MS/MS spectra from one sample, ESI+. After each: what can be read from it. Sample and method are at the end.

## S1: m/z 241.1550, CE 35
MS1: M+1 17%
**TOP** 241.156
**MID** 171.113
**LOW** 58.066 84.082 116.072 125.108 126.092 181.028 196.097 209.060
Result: Best ion formula, uncertain: C12H21N2O3+. Retention time: 5.9 min.
Peak formulas, by exact mass: 241.156: C12H21N2O3+ precursor; 196.097: C10H14NO3+ (loss of C2H7N); 171.113: C8H15N2O2+ (loss of C4H6O); 126.092: C7H12NO+; 125.108: C7H13N2+; 116.072: C5H10NO2+; 84.082: C5H10N+; 58.066: C3H8N+

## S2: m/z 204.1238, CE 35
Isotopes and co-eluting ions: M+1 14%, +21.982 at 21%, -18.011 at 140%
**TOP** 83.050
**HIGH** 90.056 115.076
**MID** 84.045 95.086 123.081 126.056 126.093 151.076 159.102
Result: Best ion formula, uncertain: C9H18NO4+. Retention time: 3.2 min.
Peak formulas, by exact mass: 159.102: C8H15O3+ (loss of CH3NO); 151.076: C9H11O2+ (loss of 2 H2O + NH3); 126.093: C7H12NO+ (loss of C2H6O3); 126.056: C6H8NO2+ (loss of C3H10O2); 123.081: C8H11O+ (loss of CH7NO3); 115.076: C6H11O2+ (loss of C3H7NO2); 95.086: C7H11+; 90.056: C3H8NO2+; 84.045: C4H6NO+; 83.050: C5H7O+

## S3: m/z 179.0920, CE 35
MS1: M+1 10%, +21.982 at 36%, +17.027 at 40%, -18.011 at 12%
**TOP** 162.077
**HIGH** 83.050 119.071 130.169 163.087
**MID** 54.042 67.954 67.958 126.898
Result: Best ion formula, uncertain: C7H15O5+. This scan alone may not settle the call. Much of the strong signal is not assigned to this ion. Retention time: 3.7 min.

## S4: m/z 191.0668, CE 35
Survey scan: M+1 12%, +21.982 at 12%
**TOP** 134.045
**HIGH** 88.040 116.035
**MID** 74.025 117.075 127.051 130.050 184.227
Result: [M+H]+ of C6H10N2O5; probably Glycyl-dl-aspartic acid, NCC(=O)NC(CC(=O)O)C(=O)O or a near isomer. Retention time: 9.6 min.
Peak formulas, by exact mass: 134.045: C4H8NO4+ (loss of C2H3NO); 130.050: C5H8NO3+ (loss of CH3NO2); 127.051: C5H7N2O2+ (loss of CH2O2 + H2O); 116.035: C4H6NO3+ (loss of C2H5NO2); 88.040: C3H6NO2+; 74.025: C2H4NO2+
Candidates for C6H10N2O5 [M+H]+, with the chance of each: Glycyl-dl-aspartic acid, NCC(=O)NC(CC(=O)O)C(=O)O: 0.72; other: 0.28

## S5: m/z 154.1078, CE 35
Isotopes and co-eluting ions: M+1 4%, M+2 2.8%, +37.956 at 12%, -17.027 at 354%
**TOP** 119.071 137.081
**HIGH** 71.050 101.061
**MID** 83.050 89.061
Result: Likely Pentaerythritol, OCC(CO)(CO)CO (C5H12O4, [M+NH4]+). Retention time: 4.5 min.
Peak formulas, by exact mass: 137.081: C5H13O4+ (loss of NH3); 119.071: C5H11O3+ (loss of H2O + NH3); 101.061: C5H9O2+ (loss of 2 H2O + NH3); 89.061: C4H9O2+ (loss of CH7NO2); 83.050: C5H7O+ (loss of H9NO3); 71.050: C4H7O+ (loss of CH9NO3)
Candidates for C5H12O4 [M+NH4]+, with the chance of each: Pentaerythritol, OCC(CO)(CO)CO: 0.74; 2-Methylerythritol, CC(O)(CO)C(O)CO: 0.03; other: 0.23

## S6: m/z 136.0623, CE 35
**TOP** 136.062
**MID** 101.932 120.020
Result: Best ion formula, uncertain: C5H6N5+. This scan alone may not settle the call. The spectrum may be mixed. Retention time: 9.8 min.

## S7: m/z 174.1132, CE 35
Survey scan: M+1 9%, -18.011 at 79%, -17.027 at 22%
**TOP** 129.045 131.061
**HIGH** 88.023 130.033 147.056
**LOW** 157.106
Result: Composition C8H16NO3+; not identified further. This scan alone may not settle the call. Much of the strong signal is not assigned to this ion. Retention time: 2.9 min.

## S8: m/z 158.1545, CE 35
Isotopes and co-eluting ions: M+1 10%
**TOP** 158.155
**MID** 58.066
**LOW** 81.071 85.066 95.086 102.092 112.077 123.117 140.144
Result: Likely 2,2,6,6-Tetramethyl-4-piperidinol, CC1(C)CC(O)CC(C)(C)N1 (C9H19NO, [M+H]+). Retention time: 6.8 min.
Peak formulas, by exact mass: 158.155: C9H20NO+ precursor; 140.144: C9H18N+ (loss of H2O); 123.117: C9H15+ (loss of H2O + NH3); 102.092: C5H12NO+ (loss of C4H8); 95.086: C7H11+ (loss of C2H9NO); 85.066: C5H9O+ (loss of C4H11N); 81.071: C6H9+ (loss of C3H11NO); 58.066: C3H8N+
Candidates for C9H19NO [M+H]+, with the chance of each: 2,2,6,6-Tetramethyl-4-piperidinol, CC1(C)CC(O)CC(C)(C)N1: 0.76; other: 0.24

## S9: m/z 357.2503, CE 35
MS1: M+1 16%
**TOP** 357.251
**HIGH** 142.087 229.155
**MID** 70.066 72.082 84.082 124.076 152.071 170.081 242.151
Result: Best ion formula, uncertain: C17H33N4O4+. This spectrum alone may not be enough to confirm it. Retention time: 10.8 min.
Peak formulas, by exact mass: 357.251: C17H33N4O4+ precursor; 242.151: C11H20N3O3+; 229.155: C11H21N2O3+; 170.081: C8H12NO3+; 152.071: C8H10NO2+; 142.087: C7H12NO2+; 124.076: C7H10NO+; 84.082: C5H10N+; 72.082: C4H10N+; 70.066: C4H8N+

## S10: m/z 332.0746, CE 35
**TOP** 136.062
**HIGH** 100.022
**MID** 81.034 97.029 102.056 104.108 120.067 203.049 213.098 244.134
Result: Tentatively Deoxyadenosine monophosphate, Nc1ncnc2c1ncn2C1CC(O)C(COP(=O)(O)O)O1 (C10H14N5O6P, [M+H]+). Retention time: 7.0 min.
Peak formulas, by exact mass: 136.062: C5H6N5+; 120.067: C4H10NO3+; 102.056: C4H8NO2+; 97.029: C5H5O2+; 81.034: C5H5O+
Candidates for C10H14N5O6P [M+H]+, with the chance of each: Deoxyadenosine monophosphate, Nc1ncnc2c1ncn2C1CC(O)C(COP(=O)(O)O)O1: 0.63; Nc1ncc2ncn(C3CC(O)C(COP(=O)(O)O)O3)c2n1: 0.03; other: 0.34

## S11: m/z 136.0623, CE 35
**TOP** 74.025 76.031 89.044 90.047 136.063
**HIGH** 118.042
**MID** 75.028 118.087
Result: Best ion formula, uncertain: C5H6N5+. Possibly formed in the source. The spectrum may be mixed. Retention time: 8.7 min.

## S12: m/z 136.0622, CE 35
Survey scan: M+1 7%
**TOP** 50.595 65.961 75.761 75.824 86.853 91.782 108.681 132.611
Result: Best ion formula, uncertain: C5H6N5+. This scan alone may not settle the call. Much of the strong signal is not assigned to this ion. Retention time: 3.9 min.

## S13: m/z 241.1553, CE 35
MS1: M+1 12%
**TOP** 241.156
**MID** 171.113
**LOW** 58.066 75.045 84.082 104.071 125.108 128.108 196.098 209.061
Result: Best ion formula, uncertain: C12H21N2O3+. Retention time: 4.4 min.
Peak formulas, by exact mass: 241.156: C12H21N2O3+ precursor; 196.098: C10H14NO3+ (loss of C2H7N); 171.113: C8H15N2O2+ (loss of C4H6O); 128.108: C7H14NO+; 125.108: C7H13N2+; 104.071: C4H10NO2+; 84.082: C5H10N+; 75.045: C3H7O2+; 58.066: C3H8N+

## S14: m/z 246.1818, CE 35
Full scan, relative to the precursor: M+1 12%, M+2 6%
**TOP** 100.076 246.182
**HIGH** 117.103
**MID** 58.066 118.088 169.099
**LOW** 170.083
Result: Likely formula C11H24N3O3 ([M]+, ion C11H24N3O3+). Retention time: 11.9 min.
Peak formulas, by exact mass: 246.182: C11H24N3O3+ precursor; 169.099: C8H13N2O2+ (loss of C3H11NO); 118.088: C5H12NO2+; 117.103: C5H13N2O+; 100.076: C5H10NO+; 58.066: C3H8N+
Candidates for C11H24N3O3 [M]+, with the chance of each: C[N+](C)(C)CC(=O)NCCCCC(N)C(=O)O: 0.22; C[N+](C)(C)CC(=O)NC(CCCCN)C(=O)O (in silico): 0.12; other: 0.66

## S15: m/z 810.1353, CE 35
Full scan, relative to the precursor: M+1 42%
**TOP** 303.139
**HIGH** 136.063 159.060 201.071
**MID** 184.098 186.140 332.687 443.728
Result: Likely Acetyl-CoA, CC(=O)SCCNC(=O)CCNC(=O)C(O)C(C)(C)COP(=O)(O)OP(=O)(O)OCC1OC(n2cnc3c(N)ncnc32)C(O)C1OP(=O)(O)O (C23H38N7O17P3S, [M+H]+). Retention time: 6.7 min.
Peak formulas, by exact mass: 159.060: C6H11N2OS+; 136.063: C5H6N5+ protonated adenine
Candidates for C23H38N7O17P3S [M+H]+, with the chance of each: Acetyl-CoA, CC(=O)SCCNC(=O)CCNC(=O)C(O)C(C)(C)COP(=O)(O)OP(=O)(O)OCC1OC(n2cnc3c(N)ncnc32)C(O)C1OP(=O)(O)O: 0.80; other: 0.20

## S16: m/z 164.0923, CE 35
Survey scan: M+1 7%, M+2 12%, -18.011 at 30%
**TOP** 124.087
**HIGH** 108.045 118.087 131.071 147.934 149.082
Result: Likely formula C6H13NO4 ([M+H]+, ion C6H14NO4+). Retention time: 3.1 min.

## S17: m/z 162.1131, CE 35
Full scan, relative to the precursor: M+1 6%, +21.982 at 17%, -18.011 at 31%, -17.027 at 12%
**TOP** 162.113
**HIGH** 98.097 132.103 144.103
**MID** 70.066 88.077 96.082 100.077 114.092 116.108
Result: Composition C7H16NO3+; not identified further. This scan alone may not settle the call. Retention time: 2.8 min.
Peak formulas, by exact mass: 162.113: C7H16NO3+ precursor; 144.103: C7H14NO2+ (loss of H2O); 132.103: C6H14NO2+ (loss of CH2O); 116.108: C6H14NO+ (loss of CH2O2); 114.092: C6H12NO+ (loss of CH4O2); 100.077: C5H10NO+ (loss of C2H6O2); 98.097: C6H12N+ (loss of CH2O2 + H2O); 96.082: C6H10N+ (loss of CH6O3); 88.077: C4H10NO+ (loss of C3H6O2); 70.066: C4H8N+ (loss of C3H8O3)

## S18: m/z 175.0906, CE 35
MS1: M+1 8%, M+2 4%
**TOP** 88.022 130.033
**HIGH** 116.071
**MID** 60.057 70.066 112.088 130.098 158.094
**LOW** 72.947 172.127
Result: Best ion formula, uncertain: C7H15N2OS+. Retention time: 13.8 min.
Peak formulas, by exact mass: 130.033: C5H8NOS+ (loss of C2H7N); 88.022: C3H6NS+ (loss of C4H9NO); 70.066: C4H8N+
Candidates for C7H14N2OS [M+H]+, with the chance of each: N,N-dimethylmorpholine-4-carbothioamide, CN(C)C(=S)N1CCOCC1: 0.22; other: 0.78

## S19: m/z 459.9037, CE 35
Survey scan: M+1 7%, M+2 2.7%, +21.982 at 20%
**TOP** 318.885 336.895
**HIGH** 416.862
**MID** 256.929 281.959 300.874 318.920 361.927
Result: Likely inorganic or metal-containing ion. Retention time: 9.2 min.

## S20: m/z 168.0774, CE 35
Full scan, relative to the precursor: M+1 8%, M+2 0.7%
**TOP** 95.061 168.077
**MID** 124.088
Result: Likely Spinacine, O=C(O)C1Cc2[nH]cnc2CN1 (C7H9N3O2, [M+H]+). Retention time: 6.8 min.
Peak formulas, by exact mass: 168.077: C7H10N3O2+ precursor; 124.088: C6H10N3+ (loss of CO2); 95.061: C5H7N2+ (loss of C2H3NO2)
Candidates for C7H9N3O2 [M+H]+, with the chance of each: Spinacine, O=C(O)C1Cc2[nH]cnc2CN1: 0.86; other: 0.14

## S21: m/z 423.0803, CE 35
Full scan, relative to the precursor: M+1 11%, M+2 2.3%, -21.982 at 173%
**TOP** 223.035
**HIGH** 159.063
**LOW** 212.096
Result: Best ion formula, uncertain: C10H26NaO12P2+. This ion alone may not settle the call. Retention time: 5.4 min.
Peak formulas, by exact mass: 223.035: C5H13NaO6P+; 159.063: C5H12NaO4+

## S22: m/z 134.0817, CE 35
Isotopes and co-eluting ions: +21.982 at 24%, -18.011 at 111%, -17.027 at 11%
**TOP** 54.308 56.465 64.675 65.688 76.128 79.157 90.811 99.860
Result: Composition C5H12NO3+; not identified further. This scan alone may not settle the call. Much of the strong signal is not assigned to this ion. Retention time: 2.9 min.

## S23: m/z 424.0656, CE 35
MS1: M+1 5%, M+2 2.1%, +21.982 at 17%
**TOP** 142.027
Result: Tentative formulas, best first: C14H19NO12P+ 0.78. The first would be C14H18NO12P as [M+H]+. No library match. Retention time: 9.0 min.

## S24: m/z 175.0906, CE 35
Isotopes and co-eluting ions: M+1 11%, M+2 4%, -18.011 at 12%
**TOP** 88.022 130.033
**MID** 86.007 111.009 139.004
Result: Tentatively N,N-dimethylmorpholine-4-carbothioamide, CN(C)C(=S)N1CCOCC1 (C7H14N2OS, [M+H]+). Retention time: 10.8 min.
Peak formulas, by exact mass: 130.033: C5H8NOS+ (loss of C2H7N); 88.022: C3H6NS+ (loss of C4H9NO); 86.007: C3H4NS+ (loss of C4H11NO)
Candidates for C7H14N2OS [M+H]+, with the chance of each: N,N-dimethylmorpholine-4-carbothioamide, CN(C)C(=S)N1CCOCC1: 0.59; other: 0.41

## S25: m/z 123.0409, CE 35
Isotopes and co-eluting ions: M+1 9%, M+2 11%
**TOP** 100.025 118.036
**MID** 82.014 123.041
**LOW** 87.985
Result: Probably not a sample metabolite as such: magnesium adduct ion, MgC4H7N2O+. Retention time: 12.6 min.

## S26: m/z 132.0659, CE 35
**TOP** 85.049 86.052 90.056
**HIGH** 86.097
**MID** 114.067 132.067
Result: Likely formula C5H9NO3 ([M+H]+, ion C5H10NO3+). The spectrum may be mixed. Retention time: 8.3 min.

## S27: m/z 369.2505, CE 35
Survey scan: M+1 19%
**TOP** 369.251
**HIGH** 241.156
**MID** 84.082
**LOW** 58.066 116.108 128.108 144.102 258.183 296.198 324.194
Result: Best ion formula, uncertain: C18H33N4O4+. Retention time: 10.6 min.
Peak formulas, by exact mass: 369.251: C18H33N4O4+ precursor; 324.194: C16H26N3O4+ (loss of C2H7N); 296.198: C15H26N3O3+ (loss of C3H7NO); 258.183: C12H24N3O3+; 241.156: C12H21N2O3+; 144.102: C7H14NO2+; 128.108: C7H14NO+; 116.108: C6H14NO+; 84.082: C5H10N+; 58.066: C3H8N+

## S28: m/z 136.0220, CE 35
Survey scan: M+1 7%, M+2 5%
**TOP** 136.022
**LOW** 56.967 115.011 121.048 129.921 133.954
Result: Best ion formula, uncertain: C7H6NS+. Retention time: 13.8 min.

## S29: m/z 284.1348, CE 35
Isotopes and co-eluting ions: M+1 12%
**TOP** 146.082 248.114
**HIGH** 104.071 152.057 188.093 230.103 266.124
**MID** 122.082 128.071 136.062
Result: [M+H]+ of C10H21NO8; probably O=CC(NCC(O)C(O)CO)C(O)C(O)C(O)CO or a near isomer. Retention time: 6.4 min.
Peak formulas, by exact mass: 266.124: C10H20NO7+ (loss of H2O); 248.114: C10H18NO6+ (loss of 2 H2O); 230.103: C10H16NO5+ (loss of 3 H2O); 188.093: C8H14NO4+ (loss of C2H8O4); 146.082: C6H12NO3+; 128.071: C6H10NO2+; 122.082: C4H12NO3+; 104.071: C4H10NO2+
Candidates for C10H21NO8 [M+H]+, with the chance of each: O=CC(NCC(O)C(O)CO)C(O)C(O)C(O)CO: 0.13; O=C(CNC(CO)(CO)CO)C(O)C(O)C(O)CO (in silico): 0.06; other: 0.81

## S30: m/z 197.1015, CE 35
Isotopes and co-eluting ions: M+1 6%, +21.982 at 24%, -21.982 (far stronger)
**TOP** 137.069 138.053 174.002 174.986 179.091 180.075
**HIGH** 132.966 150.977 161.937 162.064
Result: Likely Arginine, NC(N)=NCCCC(N)C(=O)O (C6H14N4O2, [M+Na]+). Retention time: 12.5 min.
Peak formulas, by exact mass: 180.075: C6H11N3NaO2+ (loss of NH3); 179.091: C6H12N4NaO+ (loss of H2O); 138.053: C5H9NNaO2+ (loss of CH5N3); 137.069: C5H10N2NaO+ (loss of CH4N2O)
Candidates for C6H14N4O2 [M+Na]+, with the chance of each: Arginine, NC(N)=NCCCC(N)C(=O)O: 0.90; other: 0.10

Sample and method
Species: Mus musculus
Mass spectrometer: Thermo Q Exactive Orbitrap
Preparation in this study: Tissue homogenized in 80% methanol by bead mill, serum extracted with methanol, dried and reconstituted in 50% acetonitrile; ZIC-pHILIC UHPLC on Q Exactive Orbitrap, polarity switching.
Genotype: Akita diabetic dam
Time: embryonic day 10
Material: fetal heart
Treatment: 13C-glucose infusion of dam for 3 hours
Health: diabetic pregnancy (hyperglycemic)
Dataset: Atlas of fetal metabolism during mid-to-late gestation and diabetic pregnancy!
